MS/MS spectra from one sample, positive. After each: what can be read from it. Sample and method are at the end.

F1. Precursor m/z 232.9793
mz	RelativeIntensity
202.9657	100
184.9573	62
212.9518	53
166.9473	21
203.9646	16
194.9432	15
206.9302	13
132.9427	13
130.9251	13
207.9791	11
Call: Likely inorganic or metal-containing ion. Estimated probability 0.80. Retention 0.7 min.

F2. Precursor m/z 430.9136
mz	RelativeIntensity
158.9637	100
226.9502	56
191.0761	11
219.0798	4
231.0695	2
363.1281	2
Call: Reads as salt cluster ion (C6O6F9Na4+). Estimated probability 0.95. Retention 0.9 min.

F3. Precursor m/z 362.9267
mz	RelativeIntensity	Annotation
158.9630	100	C6H3Cl2N+•
273.1451	32
226.9508	25
191.0784	20
219.0839	12
226.0587	10
183.1101	9
214.0939	7
271.1634	6
274.1491	6
Call: Ion formula probably C11H6Cl3N4O2S+. Estimated probability 0.57. Retention 0.9 min.

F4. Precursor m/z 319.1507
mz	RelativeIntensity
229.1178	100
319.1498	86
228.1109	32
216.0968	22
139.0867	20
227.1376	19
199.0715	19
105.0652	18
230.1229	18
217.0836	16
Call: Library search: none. Tentative formulas, best first: C14H19N6O3+ (score 0.13, explains 78%). Precursor loses C6H12O6 to 139.0867. Fragments with one fitting formula: 105.0652 C3H9N2O2+. Retention 1.0 min.

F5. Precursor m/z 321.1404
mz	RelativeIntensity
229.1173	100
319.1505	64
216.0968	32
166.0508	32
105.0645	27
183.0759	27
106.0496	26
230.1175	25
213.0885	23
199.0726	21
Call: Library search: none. No confident formula. Fragments with one fitting formula: 106.0496 C3H8NO3+. Retention 1.0 min.

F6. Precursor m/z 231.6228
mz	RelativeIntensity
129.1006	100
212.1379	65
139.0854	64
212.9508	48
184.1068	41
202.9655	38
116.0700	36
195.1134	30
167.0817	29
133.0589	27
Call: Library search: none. No confident formula. Retention 1.0 min.

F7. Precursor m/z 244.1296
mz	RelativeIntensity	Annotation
112.0494	100	C4H6N3O+
130.0488	54	C5H8NO3+
147.0764	25	C5H11N2O3+ (C5H7NO lost)
110.0686	18
198.0864	18	C8H12N3O3+ (C2H6O lost)
139.0862	17	C7H11N2O+
165.1022	17	C9H13N2O+ (CH5NO3 lost)
153.1044	14
130.0861	13	C6H12NO2+
152.0909	12	C5H14NO4+ (C5H4N2 lost)
Call: [M+H]+ of C10H17N3O4; a weak lead is Pro-Gln, NC(=O)CCC(NC(=O)C1CCCN1)C(=O)O or something close to it. This scan alone may not settle the call. Estimated probability 0.67. Retention 1.0 min.
Structure candidates for C10H17N3O4 [M+H]+, most likely first: Pro-Gln, NC(=O)CCC(NC(=O)C1CCCN1)C(=O)O (37%); not listed (63%)

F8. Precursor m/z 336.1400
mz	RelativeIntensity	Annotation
203.1020	100	C8H15N2O4+
140.0695	54	C7H10NO2+
217.0816	52	C8H13N2O5+
185.0921	32	C8H13N2O3+
175.1184	28
168.0650	25	C8H10NO3+
106.0505	21
199.0705	20	C8H11N2O4+
129.1018	16	C6H13N2O+
159.0757	16	C6H11N2O3+
Call: [M+H]+ of C12H21N3O8; a weak lead is Thr-Glu-Ser, CC(O)C(N)C(=O)NC(CCC(=O)O)C(=O)NC(CO)C(=O)O or something close to it. Estimated probability 0.51. Retention 1.0 min.
Structure candidates for C12H21N3O8 [M+H]+, most likely first: Thr-Glu-Ser, CC(O)C(N)C(=O)NC(CCC(=O)O)C(=O)NC(CO)C(=O)O (37%); not listed (63%)

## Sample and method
Source: Cutibacterium acnes
MS platform: maXis
Material: culture supernatant
Time: day 7
Treatment: monoculture
Medium: BHI broth, anaerobic
Strain: KPA171202
Extract: methanol-water (4:1)
Study: C.acnes and S.aureus BHI coculture
